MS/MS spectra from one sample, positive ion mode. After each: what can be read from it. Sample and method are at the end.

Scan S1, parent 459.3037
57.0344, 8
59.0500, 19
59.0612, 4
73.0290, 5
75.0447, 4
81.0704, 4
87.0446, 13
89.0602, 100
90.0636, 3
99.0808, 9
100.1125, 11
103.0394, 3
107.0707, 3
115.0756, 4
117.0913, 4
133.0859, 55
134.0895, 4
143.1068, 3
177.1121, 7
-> Small ions: 133.0859 C6H13O3+, 100.1125 C6H14N+, 99.0808 C6H11O+, 89.0602 C4H9O2+. Often a marker: 133.0859 (polyethylene glycol unit), 89.0602 (polyethylene glycol unit); isomers are possible. RT 401 s.

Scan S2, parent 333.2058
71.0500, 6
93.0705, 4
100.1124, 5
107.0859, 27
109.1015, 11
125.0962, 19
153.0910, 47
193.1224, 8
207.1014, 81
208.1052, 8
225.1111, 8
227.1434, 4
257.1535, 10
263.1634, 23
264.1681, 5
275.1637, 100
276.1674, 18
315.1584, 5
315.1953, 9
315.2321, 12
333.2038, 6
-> Fragments: 275.1637 C17H23O3+, 207.1014 C12H15O3+. [M+H]+ of C20H28O4; a weak lead is Cannabichromanon, CCCCCc1cc(O)c2c(c1)OC(C)(C)C(CCC(C)=O)C2=O or something close to it. Estimated probability 0.52. RT 403 s.
Ranked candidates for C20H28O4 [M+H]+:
- Cannabichromanon, CCCCCc1cc(O)c2c(c1)OC(C)(C)C(CCC(C)=O)C2=O 0.47
- other 0.53

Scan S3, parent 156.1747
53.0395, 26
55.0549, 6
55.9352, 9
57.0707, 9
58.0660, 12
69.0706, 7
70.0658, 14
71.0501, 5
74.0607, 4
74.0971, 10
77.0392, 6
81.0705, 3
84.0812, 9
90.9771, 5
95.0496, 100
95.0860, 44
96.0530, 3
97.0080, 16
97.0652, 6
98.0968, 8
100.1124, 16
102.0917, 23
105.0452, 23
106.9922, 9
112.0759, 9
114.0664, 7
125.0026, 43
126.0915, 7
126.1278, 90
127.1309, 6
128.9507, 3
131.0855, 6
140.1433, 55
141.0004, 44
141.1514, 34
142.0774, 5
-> Neutral losses: C4H8 to 100.1124. Main product ions: 140.1433 C9H18N+, 126.1278 C8H16N+, 53.0395 C4H5+. Composition C10H22N+; not identified further. Some main peaks are unassigned, so the spectrum may be mixed. RT 404 s.

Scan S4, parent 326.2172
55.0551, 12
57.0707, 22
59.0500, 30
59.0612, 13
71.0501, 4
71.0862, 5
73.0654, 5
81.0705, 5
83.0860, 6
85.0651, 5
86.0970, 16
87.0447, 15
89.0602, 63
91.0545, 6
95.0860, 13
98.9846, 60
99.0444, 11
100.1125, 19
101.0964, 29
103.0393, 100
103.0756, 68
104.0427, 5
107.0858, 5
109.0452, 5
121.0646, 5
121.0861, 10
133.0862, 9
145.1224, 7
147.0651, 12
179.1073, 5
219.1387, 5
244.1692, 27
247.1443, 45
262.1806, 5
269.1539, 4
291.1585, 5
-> Fragments: 103.0756 C5H11O2+, 103.0393 C4H7O3+, 89.0602 C4H9O2+, 59.0500 C3H7O+. Ion C14H32NO7+, likely [M+NH4]+ of C14H28O7; structure open. Estimated probability 0.76. RT 406 s.

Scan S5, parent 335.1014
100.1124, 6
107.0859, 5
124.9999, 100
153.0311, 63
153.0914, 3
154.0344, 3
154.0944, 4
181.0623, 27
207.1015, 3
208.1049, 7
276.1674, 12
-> Main product ions: 181.0623 C6H14O4P+, 153.0311 C4H10O4P+, 124.9999 C2H6O4P+. Tentatively 2-diethoxyphosphoryloxyethyl diethyl phosphate, CCOP(=O)(OCC)OCCOP(=O)(OCC)OCC (C10H24O8P2, [M+H]+). Estimated probability 0.68. RT 410 s.
Ranked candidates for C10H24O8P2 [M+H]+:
- 2-diethoxyphosphoryloxyethyl diethyl phosphate, CCOP(=O)(OCC)OCCOP(=O)(OCC)OCC 0.68
- other 0.32

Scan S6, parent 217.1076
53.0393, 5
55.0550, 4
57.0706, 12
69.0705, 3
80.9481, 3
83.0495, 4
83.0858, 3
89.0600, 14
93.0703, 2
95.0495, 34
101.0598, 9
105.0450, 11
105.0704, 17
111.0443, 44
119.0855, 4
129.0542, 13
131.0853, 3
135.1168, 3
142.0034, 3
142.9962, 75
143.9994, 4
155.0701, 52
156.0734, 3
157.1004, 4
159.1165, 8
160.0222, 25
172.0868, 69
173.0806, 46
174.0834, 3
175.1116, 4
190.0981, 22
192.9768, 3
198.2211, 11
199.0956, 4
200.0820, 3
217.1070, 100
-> Assigned ions: 173.0806 C8H13O4+, 155.0701 C8H11O3+, 111.0443 C6H7O2+, 105.0704 C8H9+, 95.0495 C6H7O+, 89.0600 C4H9O2+. Ion formula probably C10H17O5+. Estimated probability 0.52. RT 411 s.
Ranked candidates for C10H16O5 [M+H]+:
- Lactone G (AA-DEG), O=C1CCCCC(=O)OCCOCCO1 0.25
- other 0.75

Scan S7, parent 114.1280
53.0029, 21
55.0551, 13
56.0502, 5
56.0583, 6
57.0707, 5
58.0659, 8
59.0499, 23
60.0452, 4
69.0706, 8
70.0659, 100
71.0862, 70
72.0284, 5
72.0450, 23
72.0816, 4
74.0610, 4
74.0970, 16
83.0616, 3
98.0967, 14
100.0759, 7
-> Neutral losses: C3H9N to 55.0551. Fragments: 98.0967 C6H12N+, 74.0970 C4H12N+, 71.0862 C5H11+, 70.0659 C4H8N+, 58.0659 C3H8N+, 55.0551 C4H7+. Ion formula probably C7H16N+. Estimated probability 0.67. RT 418 s.

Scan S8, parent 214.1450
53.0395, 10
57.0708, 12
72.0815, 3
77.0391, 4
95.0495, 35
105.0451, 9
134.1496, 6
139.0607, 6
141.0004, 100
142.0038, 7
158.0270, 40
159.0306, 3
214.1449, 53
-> Small ions: 95.0495 C6H7O+. RT 421 s.

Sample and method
Species named by the depositors: Water
Method: in-house method, reversed-phase LC-HRMS
Material: river water passive sampler extract
Tags: Network
MassIVE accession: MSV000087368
